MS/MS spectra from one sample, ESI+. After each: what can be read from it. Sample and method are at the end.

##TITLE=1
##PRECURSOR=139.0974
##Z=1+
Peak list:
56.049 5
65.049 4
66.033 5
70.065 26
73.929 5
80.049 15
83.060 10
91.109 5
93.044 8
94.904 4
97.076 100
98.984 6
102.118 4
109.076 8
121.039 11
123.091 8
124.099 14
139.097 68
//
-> Ion C6H11N4+, likely [M+H]+ of C6H10N4; structure open. RT 404 s. Collision energy 35.
Structure candidates for C6H10N4 [M+H]+, most likely first: 0.10 3,5-dimethylpyrazole-1-carboximidamide, Cc1cc(C)n(C(=N)N)n1; 0.04 1,7-dimethyl-3H-1,3,5-triazepin-2-imine, CC1=CN=CNC(=N)N1C; 0.86 none of these
Peaks: m/z 56.049 C3H6N+; m/z 66.033 C4H4N+; m/z 70.065 C4H8N+; m/z 80.049 C5H6N+; m/z 83.060 C4H7N2+; m/z 93.044 C5H5N2+; m/z 97.076 C5H9N2+; m/z 139.097 C6H11N4+ precursor

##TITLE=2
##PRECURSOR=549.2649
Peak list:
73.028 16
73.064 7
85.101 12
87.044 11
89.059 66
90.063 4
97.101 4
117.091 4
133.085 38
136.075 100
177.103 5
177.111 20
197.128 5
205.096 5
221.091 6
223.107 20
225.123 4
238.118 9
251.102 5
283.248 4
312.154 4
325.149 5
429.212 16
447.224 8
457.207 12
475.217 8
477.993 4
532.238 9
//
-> Ion C25H37N6O8+, likely [M+H]+ of C25H36N6O8; structure open. Likely class: Polypeptides. The spectrum may be mixed. RT 408 s. Collision energy 35.
Peaks: m/z 73.028 C3H5O2+; m/z 73.064 C4H9O+; m/z 85.101 C6H13+; m/z 87.044 C4H7O2+; m/z 89.059 C4H9O2+; m/z 117.091 C6H13O2+; m/z 133.085 C6H13O3+; m/z 136.075 C8H10NO+; m/z 177.111 C8H17O4+; m/z 197.128 C10H17N2O2+; m/z 205.096 C11H13N2O2+; m/z 221.091 C11H13N2O3+; m/z 223.107 C11H15N2O3+; m/z 225.123 C11H17N2O3+; m/z 238.118 C11H16N3O3+; m/z 283.248 C15H31N4O+; m/z 312.154 C14H22N3O5+; m/z 325.149 C14H21N4O5+; m/z 457.207 C23H29N4O6+; m/z 475.217 C23H31N4O7+; m/z 532.238 C25H34N5O8+

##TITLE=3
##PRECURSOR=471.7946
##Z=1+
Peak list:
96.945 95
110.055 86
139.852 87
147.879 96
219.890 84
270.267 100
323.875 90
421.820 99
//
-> Reads as inorganic or metal-containing ion. RT 415 s. Collision energy 35.

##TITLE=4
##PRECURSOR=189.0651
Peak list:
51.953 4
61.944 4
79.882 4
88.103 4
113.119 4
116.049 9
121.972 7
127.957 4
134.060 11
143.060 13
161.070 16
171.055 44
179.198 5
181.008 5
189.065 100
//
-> Ion C10H9N2O2+, likely [M+H]+ of C10H8N2O2; structure open. RT 416 s. Collision energy 35.
Peaks: m/z 116.049 C8H6N+; m/z 134.060 C8H8NO+; m/z 143.060 C9H7N2+; m/z 161.070 C9H9N2O+; m/z 171.055 C10H7N2O+; m/z 189.065 C10H9N2O2+ precursor

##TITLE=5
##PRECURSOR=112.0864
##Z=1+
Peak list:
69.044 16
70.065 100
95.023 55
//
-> Ion C5H10N3+, likely [M+H]+ of C5H9N3; structure open. The spectrum may be mixed. RT 417 s. Collision energy 35.
Peaks: m/z 69.044 C3H5N2+; m/z 70.065 C4H8N+

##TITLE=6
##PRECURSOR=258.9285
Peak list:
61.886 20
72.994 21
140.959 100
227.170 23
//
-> Reads as inorganic or metal-containing ion. RT 418 s. Collision energy 35.

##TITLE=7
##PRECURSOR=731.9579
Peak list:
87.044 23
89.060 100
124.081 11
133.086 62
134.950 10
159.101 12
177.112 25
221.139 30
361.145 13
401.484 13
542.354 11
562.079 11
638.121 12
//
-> Unknown. The spectrum may be mixed. RT 429 s. Collision energy 35.

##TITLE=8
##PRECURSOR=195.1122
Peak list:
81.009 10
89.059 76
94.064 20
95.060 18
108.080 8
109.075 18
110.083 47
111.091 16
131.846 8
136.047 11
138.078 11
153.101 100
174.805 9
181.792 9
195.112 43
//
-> Ion C10H15N2O2+, likely [M+H]+ of C10H14N2O2; structure open. The spectrum may be mixed. RT 430 s. Collision energy 35.
Structure candidates for C10H14N2O2 [M+H]+, most likely first: 0.15 1-(4-acetyl-2,3-dimethylpyrazin-1-yl)ethanone, CC(=O)N1C=CN(C(C)=O)C(C)=C1C; 0.08 1-(4-acetyl-2,5-dimethylpyrazin-1-yl)ethanone, CC(=O)N1C=C(C)N(C(C)=O)C=C1C; 0.77 none of these
Peaks: m/z 81.009 C3HN2O+; m/z 94.064 C6H8N+; m/z 95.060 C5H7N2+; m/z 108.080 C7H10N+; m/z 109.075 C6H9N2+; m/z 111.091 C6H11N2+; m/z 138.078 C7H10N2O+•; m/z 153.101 C8H13N2O+; m/z 195.112 C10H15N2O2+ precursor

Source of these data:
Source: Homo sapiens
Mass spectrometer: Obitrap ID-X Tribrid
Method: HILIC, positive ESI, metabolomics
Clinical group: deceased body donor
Material: tibial bone
Decomposition stage: Skeletonised
Time: 219 days post-mortem
Data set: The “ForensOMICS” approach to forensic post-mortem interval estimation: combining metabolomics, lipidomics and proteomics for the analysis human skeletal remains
